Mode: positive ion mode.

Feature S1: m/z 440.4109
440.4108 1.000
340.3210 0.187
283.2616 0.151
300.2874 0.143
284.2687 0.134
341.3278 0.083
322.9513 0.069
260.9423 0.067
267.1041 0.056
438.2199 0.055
Ion C27H54NO3+, likely [M+H]+ of C27H53NO3; structure open. Likely class: Fatty Acyls. A better scan would help confirm this. It comes off at 6.7 min.
Assigned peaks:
  440.4108 precursor
  340.3210 C21H42NO2+ (C6H12O lost)
  300.2874 C18H38NO2+ (C9H16O lost)
  283.2616 C18H35O2+ (C9H19NO lost)
Structure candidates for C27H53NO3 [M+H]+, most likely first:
  CCCCCCCCCCCCCCCC(=O)OCCN1C(C)(C)CC(O)CC1(C)C (in silico) (17%)
  none of these (83%)

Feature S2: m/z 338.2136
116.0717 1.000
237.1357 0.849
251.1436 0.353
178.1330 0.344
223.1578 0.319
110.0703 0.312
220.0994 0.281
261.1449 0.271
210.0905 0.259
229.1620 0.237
By mass alone: 116.0717 C5H10NO2+. Formula: undetermined. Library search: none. It comes off at 3.1 min.

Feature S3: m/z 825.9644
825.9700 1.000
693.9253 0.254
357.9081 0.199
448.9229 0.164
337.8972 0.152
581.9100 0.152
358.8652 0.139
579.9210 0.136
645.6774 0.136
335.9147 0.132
Losses from the precursor: C5H8O4 to 693.9253. Formula: undetermined. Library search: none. It comes off at 6.0 min.

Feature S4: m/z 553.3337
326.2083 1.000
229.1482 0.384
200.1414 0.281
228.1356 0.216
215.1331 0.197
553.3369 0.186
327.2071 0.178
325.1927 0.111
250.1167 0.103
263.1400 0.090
[M+H]+ of C26H44N6O7; a weak lead is CCC(C)C(NC(=O)C(N)CC(N)=O)C(=O)N1CCCC1C(=O)N1CCCC1C(=O)NC(CC(C)C)C(=O)O or something close to it. Likely class: Polypeptides. A better scan would help confirm this. It comes off at 3.1 min.
Assigned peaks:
  553.3369 precursor
  325.1927 C13H29N2O7+
  250.1167 C12H16N3O3+
  200.1414 C14H18N+
Structure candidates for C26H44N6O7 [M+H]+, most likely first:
  CCC(C)C(NC(=O)C(N)CC(N)=O)C(=O)N1CCCC1C(=O)N1CCCC1C(=O)NC(CC(C)C)C(=O)O (29%)
  CCC(C)C(NC(=O)C1CCCN1C(=O)C1CCCN1C(=O)C(NC(=O)C(N)CC(N)=O)C(C)CC)C(=O)O (in silico) (4%)
  none of these (67%)

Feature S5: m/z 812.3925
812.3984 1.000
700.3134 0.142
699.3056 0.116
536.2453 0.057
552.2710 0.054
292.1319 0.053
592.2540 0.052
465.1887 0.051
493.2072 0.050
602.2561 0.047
[M+Na]+ of C41H55N7O9; a weak lead is CCC(C)C(NC(=O)C1CCCN1C(=O)CNC(=O)C1CCCN1C(=O)C(Cc1ccccc1)NC(=O)C1CCCN1C(=O)C(N)Cc1ccc(O)cc1)C(=O)O or something close to it. This ion alone may not settle the call. It comes off at 3.4 min.

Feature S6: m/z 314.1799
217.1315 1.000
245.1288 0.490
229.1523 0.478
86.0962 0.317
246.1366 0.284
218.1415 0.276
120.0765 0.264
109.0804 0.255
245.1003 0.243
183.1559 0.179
By mass alone: 86.0962 C5H12N+. Formula: undetermined. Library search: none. It comes off at 3.1 min.

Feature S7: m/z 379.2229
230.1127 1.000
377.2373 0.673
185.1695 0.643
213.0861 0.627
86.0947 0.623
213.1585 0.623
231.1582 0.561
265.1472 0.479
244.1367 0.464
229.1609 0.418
By mass alone: 86.0947 C5H12N+. Formula: undetermined. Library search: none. It comes off at 2.9 min.

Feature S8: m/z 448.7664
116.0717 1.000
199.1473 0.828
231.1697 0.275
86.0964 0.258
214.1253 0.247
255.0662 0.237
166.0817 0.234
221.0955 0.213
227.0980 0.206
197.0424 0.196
By mass alone: 116.0717 C5H10NO2+, 86.0964 C5H12N+. Formula: undetermined. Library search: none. It comes off at 3.5 min.

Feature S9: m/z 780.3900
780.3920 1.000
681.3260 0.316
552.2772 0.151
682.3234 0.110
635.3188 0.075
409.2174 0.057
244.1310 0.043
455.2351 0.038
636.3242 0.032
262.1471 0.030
Ion C37H55N7NaO10+, likely [M+Na]+ of C37H55N7O10; structure open. This ion alone may not settle the call. It comes off at 3.2 min.

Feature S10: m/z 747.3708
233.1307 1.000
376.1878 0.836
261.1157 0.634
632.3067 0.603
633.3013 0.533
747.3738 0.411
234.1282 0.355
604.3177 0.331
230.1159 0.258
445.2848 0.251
Ion C39H51N6O9+, likely [M+H]+ of C39H50N6O9; structure open. Likely class: Polypeptides. A better scan would help confirm this. It comes off at 3.8 min.
Assigned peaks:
  747.3738 precursor
  632.3067 C34H42N5O7+ (C5H9NO2 lost)
  234.1282 C17H16N+
  233.1307 C18H17+
  230.1159 C14H16NO2+
Structure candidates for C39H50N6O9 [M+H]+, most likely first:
  CC(C)CC(NC(=O)C(Cc1ccccc1)NC(=O)C1CCC(=O)N1)C(=O)N1CCCC1C(=O)NC(Cc1ccc(O)cc1)C(=O)N1CCCC1C(=O)O (in silico) (14%)
  none of these (86%)

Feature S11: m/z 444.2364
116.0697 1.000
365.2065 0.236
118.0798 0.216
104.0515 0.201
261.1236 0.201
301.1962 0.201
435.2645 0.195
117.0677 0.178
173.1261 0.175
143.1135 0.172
By mass alone: 116.0697 C5H10NO2+. Formula: undetermined. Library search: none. It comes off at 3.5 min.

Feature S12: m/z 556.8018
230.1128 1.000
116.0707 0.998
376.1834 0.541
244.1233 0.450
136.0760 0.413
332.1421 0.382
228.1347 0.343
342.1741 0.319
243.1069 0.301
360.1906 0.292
By mass alone: 116.0707 C5H10NO2+. Formula: undetermined. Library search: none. It comes off at 3.3 min.

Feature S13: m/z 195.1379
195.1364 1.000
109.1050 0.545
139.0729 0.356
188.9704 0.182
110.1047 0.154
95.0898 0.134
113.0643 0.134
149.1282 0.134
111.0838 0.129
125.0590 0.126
Best ion formula, uncertain: C12H19O2+. Some main peaks are unassigned, so the spectrum may be mixed. It comes off at 4.9 min.

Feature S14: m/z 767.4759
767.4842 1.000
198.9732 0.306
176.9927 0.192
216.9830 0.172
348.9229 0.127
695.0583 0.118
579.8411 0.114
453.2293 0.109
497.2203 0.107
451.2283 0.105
Best ion formula, uncertain: C40H73NaO10P+. A better scan would help confirm this. It comes off at 8.1 min.

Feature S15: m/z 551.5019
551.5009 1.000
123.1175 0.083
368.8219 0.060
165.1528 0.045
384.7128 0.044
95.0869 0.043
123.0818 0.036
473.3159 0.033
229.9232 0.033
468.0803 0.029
By mass alone: 123.1175 C9H15+, 123.0818 C8H11O+, 95.0869 C7H11+. Formula: undetermined. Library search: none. It comes off at 8.0 min.

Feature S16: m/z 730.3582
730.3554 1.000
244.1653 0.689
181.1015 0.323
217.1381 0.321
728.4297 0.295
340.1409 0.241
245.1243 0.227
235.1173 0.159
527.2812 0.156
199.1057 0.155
Ion C35H52N7O8S+, likely [M+H]+ of C35H51N7O8S; structure open. A better scan would help confirm this. It comes off at 3.0 min.
Assigned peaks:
  730.3554 precursor
  245.1243 C9H17N4O4+
  244.1653 C11H22N3O3+
Structure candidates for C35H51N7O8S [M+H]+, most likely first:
  CSCCC(NC(=O)C1CCC(=O)N1)C(=O)N1CCCC1C(=O)NC(Cc1ccccc1)C(=O)N1CCCC1C(=O)NC(CCCCN)C(=O)O (in silico) (18%)
  none of these (82%)

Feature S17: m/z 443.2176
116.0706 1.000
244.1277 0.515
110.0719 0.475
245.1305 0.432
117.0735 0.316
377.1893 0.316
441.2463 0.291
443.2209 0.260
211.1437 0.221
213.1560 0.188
By mass alone: 116.0706 C5H10NO2+. Formula: undetermined. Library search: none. It comes off at 2.7 min.

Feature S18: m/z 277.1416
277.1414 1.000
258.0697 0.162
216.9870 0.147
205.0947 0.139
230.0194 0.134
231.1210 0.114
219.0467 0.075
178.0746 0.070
Ion formula C14H22NaO4+; adduct and structure open. This ion alone may not settle the call. It comes off at 4.5 min.

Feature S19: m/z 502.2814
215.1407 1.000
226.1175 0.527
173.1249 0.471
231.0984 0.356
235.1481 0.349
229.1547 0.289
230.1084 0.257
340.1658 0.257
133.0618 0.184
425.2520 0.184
Best ion formula, uncertain: C22H40N5O8+. This spectrum alone may not be enough to confirm it. It comes off at 3.3 min.
Assigned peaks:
  340.1658 C19H22N3O3+ (C3H18N2O5 lost)
  235.1481 C18H19+
  229.1547 C11H21N2O3+
  226.1175 C10H16N3O3+
  133.0618 C4H9N2O3+

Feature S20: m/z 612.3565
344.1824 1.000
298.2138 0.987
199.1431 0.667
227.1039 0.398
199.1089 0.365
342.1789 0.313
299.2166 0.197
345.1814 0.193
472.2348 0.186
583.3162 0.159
Formula: undetermined. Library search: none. It comes off at 3.7 min.

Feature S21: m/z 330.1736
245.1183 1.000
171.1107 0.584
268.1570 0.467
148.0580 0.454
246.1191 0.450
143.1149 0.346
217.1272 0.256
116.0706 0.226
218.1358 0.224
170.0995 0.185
By mass alone: 116.0706 C5H10NO2+. Formula: undetermined. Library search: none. It comes off at 2.7 min.

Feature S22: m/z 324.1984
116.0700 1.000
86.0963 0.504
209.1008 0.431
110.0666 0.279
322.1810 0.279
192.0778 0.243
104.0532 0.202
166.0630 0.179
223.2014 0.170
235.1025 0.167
By mass alone: 116.0700 C5H10NO2+, 86.0963 C5H12N+. Formula candidates: C18H30NO2S+ 0.22. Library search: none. It comes off at 2.9 min.

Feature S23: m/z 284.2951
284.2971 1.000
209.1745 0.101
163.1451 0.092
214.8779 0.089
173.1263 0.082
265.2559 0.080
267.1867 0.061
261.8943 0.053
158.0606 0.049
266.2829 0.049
Best ion formula, uncertain: C18H38NO+. It comes off at 8.3 min.

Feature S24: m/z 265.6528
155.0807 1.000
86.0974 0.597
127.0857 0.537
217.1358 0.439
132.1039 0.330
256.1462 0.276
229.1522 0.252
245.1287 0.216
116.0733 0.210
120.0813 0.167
Formula: undetermined. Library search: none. It comes off at 3.2 min.

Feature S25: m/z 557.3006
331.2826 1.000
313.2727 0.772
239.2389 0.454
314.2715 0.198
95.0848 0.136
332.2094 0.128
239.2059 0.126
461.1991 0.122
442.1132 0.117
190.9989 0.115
Tentatively the lipid SQMG 16:0 (C25H48O11S, [M+H]+). A better scan would help confirm this. It comes off at 5.9 min.
Assigned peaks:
  461.1991 C18H37O11S+ (C7H12 lost)
  331.2826 C19H39O4+
  313.2727 C19H37O3+
  95.0848 C7H11+

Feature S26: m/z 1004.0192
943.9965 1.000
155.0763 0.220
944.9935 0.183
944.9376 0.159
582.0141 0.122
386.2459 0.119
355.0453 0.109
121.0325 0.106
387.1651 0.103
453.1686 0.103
Losses from the precursor: C3H9N to 944.9376, C2H4O2 to 943.9965. Formula: undetermined. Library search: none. It comes off at 4.9 min.

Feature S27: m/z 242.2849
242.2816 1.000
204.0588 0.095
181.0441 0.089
Best ion formula, uncertain: C16H36N+. A better scan would help confirm this. It comes off at 7.5 min.

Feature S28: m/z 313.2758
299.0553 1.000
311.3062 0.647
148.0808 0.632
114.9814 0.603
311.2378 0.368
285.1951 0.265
Best ion formula, uncertain: C19H37O3+. This ion alone may not settle the call. It comes off at 7.2 min.

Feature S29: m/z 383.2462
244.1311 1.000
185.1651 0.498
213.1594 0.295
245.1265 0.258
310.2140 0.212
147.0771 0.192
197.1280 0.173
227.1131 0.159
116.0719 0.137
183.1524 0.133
By mass alone: 116.0719 C5H10NO2+. Formula: undetermined. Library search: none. It comes off at 3.2 min.

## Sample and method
Source: Staphylococcus aureus
Acquired on: maXis
Extract: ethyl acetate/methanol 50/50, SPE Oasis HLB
Clinical group: atopic dermatitis
Material: bacterial isolate extract
Study: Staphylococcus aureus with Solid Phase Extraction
Keywords: metabolomics, LC-MS
MassIVE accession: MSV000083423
